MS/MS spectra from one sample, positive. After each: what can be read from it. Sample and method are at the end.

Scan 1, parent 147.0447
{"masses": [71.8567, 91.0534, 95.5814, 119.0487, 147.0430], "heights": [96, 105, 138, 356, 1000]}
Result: Ion formula C9H7O2+; adduct and structure open. Confidence 1.00. It comes off at 387 s.
Peaks:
- m/z 91.0534 C7H7+
- m/z 119.0487 C8H7O+
- m/z 147.0430 C9H7O2+ precursor

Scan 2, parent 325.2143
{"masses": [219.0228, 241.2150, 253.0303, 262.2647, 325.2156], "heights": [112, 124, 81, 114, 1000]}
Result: Best ion formula, uncertain: C20H30NaO2+. This ion alone may not settle the call. It comes off at 399 s.

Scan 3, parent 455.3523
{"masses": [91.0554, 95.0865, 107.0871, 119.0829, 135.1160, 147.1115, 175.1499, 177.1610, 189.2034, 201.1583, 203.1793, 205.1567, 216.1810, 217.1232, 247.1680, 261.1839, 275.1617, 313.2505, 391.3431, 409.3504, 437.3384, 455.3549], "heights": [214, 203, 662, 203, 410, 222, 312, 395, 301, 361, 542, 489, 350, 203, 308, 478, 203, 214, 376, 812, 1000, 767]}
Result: Ion formula C30H47O3+; adduct and structure open. It comes off at 365 s.

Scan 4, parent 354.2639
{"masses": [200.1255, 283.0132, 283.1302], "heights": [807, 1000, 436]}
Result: Ion formula C20H36NO4+; adduct and structure open. This scan alone may not settle the call. Much of the strong signal is not assigned to this ion. It comes off at 355 s.

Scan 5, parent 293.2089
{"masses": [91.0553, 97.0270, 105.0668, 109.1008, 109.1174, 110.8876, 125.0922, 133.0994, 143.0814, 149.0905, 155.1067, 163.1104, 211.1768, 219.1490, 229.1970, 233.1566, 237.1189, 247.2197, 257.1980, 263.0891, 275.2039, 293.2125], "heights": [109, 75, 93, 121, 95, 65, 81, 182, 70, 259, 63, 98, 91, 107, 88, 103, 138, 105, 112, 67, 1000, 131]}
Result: Small ions: 109.1008 C8H13+. It comes off at 344 s.

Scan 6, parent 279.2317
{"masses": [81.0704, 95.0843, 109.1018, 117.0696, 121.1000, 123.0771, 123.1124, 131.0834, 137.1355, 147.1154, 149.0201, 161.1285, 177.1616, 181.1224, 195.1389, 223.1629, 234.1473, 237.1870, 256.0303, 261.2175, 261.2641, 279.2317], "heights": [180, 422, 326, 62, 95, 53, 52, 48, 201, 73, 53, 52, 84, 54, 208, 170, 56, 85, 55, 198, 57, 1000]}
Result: Ion formula C18H31O2+; adduct and structure open. Confidence 1.00. It comes off at 352 s.
Peaks:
- m/z 81.0704 C6H9+
- m/z 95.0843 C7H11+
- m/z 109.1018 C8H13+
- m/z 117.0696 C9H9+
- m/z 121.1000 C9H13+
- m/z 147.1154 C11H15+
- m/z 177.1616 C13H21+
- m/z 181.1224 C11H17O2+
- m/z 195.1389 C12H19O2+
- m/z 279.2317 C18H31O2+ precursor

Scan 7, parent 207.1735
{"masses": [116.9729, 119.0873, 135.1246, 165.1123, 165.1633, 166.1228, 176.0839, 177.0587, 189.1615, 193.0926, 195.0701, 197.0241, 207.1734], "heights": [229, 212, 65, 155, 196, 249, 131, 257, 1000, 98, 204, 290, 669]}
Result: Best ion formula, uncertain: C14H23O+. It comes off at 343 s.

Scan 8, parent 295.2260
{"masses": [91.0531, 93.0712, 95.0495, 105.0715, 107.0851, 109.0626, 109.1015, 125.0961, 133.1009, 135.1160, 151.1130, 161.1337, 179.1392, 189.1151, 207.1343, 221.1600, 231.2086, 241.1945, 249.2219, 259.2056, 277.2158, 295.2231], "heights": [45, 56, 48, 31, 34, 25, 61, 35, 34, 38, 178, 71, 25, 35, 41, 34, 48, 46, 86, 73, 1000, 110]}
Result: Ion C18H31O3+, likely [M+H]+ of C18H30O3; structure open. This scan alone may not settle the call. Confidence 0.74. It comes off at 376 s.
Peaks:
- m/z 91.0531 C7H7+
- m/z 95.0495 C6H7O+
- m/z 109.1015 C8H13+
- m/z 231.2086 C17H27+
- m/z 241.1945 C18H25+
- m/z 249.2219 C17H29O+
- m/z 259.2056 C18H27O+
- m/z 277.2158 C18H29O2+
- m/z 295.2231 C18H31O3+ precursor

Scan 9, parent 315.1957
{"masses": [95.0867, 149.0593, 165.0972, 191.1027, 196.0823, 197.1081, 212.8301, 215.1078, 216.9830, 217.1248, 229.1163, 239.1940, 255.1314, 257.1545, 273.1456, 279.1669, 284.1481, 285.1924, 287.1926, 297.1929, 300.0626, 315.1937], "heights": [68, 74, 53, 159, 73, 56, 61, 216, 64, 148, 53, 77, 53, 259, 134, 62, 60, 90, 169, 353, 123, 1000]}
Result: Ion C20H27O3+, likely [M+H]+ of C20H26O3; structure open. It comes off at 359 s.

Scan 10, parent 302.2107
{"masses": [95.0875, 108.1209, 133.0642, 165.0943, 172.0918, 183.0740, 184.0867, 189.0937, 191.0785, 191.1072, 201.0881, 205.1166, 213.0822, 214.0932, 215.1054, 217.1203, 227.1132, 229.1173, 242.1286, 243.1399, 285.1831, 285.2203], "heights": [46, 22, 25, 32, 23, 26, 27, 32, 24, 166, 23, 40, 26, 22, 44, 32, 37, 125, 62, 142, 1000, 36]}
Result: Best ion formula, uncertain: C19H28NO2+. This ion alone may not settle the call. Confidence 0.72. It comes off at 405 s.
Peaks:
- m/z 191.1072 C12H15O2+
- m/z 215.1054 C14H15O2+
- m/z 285.1831 C19H25O2+

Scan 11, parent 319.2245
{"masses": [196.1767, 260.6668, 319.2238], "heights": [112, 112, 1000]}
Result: Best ion formula, uncertain: C20H31O3+. This scan alone may not settle the call. It comes off at 380 s.

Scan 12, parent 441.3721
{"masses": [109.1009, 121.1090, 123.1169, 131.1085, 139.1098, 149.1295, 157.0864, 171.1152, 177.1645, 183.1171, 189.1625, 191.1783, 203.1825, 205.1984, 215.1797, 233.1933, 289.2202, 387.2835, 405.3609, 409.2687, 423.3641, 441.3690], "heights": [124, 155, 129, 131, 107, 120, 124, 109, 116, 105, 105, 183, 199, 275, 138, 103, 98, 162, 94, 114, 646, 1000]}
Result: Ion formula C30H49O2+; adduct and structure open. It comes off at 407 s.

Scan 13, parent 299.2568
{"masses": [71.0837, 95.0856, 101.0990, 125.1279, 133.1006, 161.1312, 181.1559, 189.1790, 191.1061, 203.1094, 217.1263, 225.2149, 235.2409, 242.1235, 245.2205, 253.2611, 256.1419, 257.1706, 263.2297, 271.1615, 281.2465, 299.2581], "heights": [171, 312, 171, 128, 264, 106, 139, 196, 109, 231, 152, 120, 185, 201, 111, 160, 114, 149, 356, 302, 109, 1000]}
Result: Ion formula C18H35O3+; adduct and structure open. This scan alone may not settle the call. Much of the strong signal is not assigned to this ion. It comes off at 390 s.

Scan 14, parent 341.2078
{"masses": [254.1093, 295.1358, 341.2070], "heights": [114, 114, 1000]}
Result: Ion formula C20H30NaO3+; adduct and structure open. This ion alone may not settle the call. It comes off at 394 s.

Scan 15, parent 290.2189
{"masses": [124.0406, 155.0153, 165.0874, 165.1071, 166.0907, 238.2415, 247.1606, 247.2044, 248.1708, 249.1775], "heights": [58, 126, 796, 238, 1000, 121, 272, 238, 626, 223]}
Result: Best ion formula, uncertain: C19H29O2+. What was isolated is the M+1 isotope of that ion. It comes off at 408 s.

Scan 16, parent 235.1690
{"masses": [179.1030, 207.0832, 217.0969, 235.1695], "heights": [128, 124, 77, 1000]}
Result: Best ion formula, uncertain: C15H23O2+. May be an in-source fragment. It comes off at 351 s.

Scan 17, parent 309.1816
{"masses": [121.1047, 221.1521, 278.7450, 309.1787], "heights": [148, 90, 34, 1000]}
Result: Ion formula C19H26NaO2+; adduct and structure open. This ion alone may not settle the call. It comes off at 403 s.

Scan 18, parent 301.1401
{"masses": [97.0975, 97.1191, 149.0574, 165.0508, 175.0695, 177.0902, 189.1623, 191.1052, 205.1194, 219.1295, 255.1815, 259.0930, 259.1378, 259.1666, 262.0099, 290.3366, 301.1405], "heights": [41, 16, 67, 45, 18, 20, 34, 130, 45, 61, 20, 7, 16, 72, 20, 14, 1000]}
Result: Best ion formula, uncertain: C16H22NaO4+. Confidence 0.57. It comes off at 372 s.
Peaks:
- m/z 149.0574 C7H10NaO2+
- m/z 165.0508 C7H10NaO3+
- m/z 177.0902 C11H13O2+
- m/z 205.1194 C11H18NaO2+
- m/z 259.0930 C13H16NaO4+
- m/z 301.1405 C16H22NaO4+ precursor

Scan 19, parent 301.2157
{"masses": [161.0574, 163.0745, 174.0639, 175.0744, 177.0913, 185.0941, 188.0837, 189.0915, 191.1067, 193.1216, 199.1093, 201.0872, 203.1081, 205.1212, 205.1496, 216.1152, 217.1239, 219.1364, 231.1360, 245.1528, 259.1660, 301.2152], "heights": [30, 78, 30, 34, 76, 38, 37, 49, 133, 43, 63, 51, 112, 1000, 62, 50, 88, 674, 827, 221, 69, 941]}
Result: Best ion formula, uncertain: C20H29O2+. Confidence 0.73. It comes off at 376 s.
Peaks:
- m/z 163.0745 C10H11O2+
- m/z 177.0913 C11H13O2+
- m/z 189.0915 C12H13O2+
- m/z 191.1067 C12H15O2+
- m/z 193.1216 C12H17O2+
- m/z 199.1093 C14H15O+
- m/z 205.1212 C13H17O2+
- m/z 219.1364 C14H19O2+
- m/z 231.1360 C15H19O2+
- m/z 245.1528 C16H21O2+
- m/z 259.1660 C17H23O2+
- m/z 301.2152 C20H29O2+ precursor

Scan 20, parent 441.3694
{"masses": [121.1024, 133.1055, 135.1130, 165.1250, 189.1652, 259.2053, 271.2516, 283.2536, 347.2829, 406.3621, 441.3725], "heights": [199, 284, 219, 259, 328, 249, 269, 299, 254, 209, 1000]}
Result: Best ion formula, uncertain: C30H49O2+. This scan alone may not settle the call. It comes off at 380 s.

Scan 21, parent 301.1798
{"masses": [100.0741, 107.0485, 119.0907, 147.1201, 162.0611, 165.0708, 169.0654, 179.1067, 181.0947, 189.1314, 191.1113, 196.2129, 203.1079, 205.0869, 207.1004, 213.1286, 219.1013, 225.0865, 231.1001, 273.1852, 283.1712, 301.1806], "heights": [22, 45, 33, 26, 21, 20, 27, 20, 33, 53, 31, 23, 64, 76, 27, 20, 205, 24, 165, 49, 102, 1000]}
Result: Best ion formula, uncertain: C19H25O3+. Confidence 0.88. It comes off at 350 s.
Peaks:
- m/z 107.0485 C7H7O+
- m/z 165.0708 C13H9+
- m/z 169.0654 C12H9O+
- m/z 179.1067 C11H15O2+
- m/z 203.1079 C13H15O2+
- m/z 205.0869 C12H13O3+
- m/z 207.1004 C12H15O3+
- m/z 213.1286 C15H17O+
- m/z 219.1013 C13H15O3+
- m/z 231.1001 C14H15O3+
- m/z 273.1852 C18H25O2+
- m/z 301.1806 C19H25O3+ precursor

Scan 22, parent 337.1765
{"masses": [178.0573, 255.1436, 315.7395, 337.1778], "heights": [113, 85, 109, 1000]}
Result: Ion formula C20H26NaO3+; adduct and structure open. This ion alone may not settle the call. It comes off at 365 s.

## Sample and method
Source: Rosmarinus officinalis
Instrument: Maxis II qTOF
Study design: 3D molecular cartography of a rosemary plant, mapping metabolite distribution across plant zones and organs (leaf, stem, flower). Samples were taken from numbered zones of one plant, with solvent blanks included.
Setting: plant zone 5
Method: Maxis II qTOF
Material: flower
Title: Rosmarinus officinalis - Rosemary plant - 3D molecular cartography
Repository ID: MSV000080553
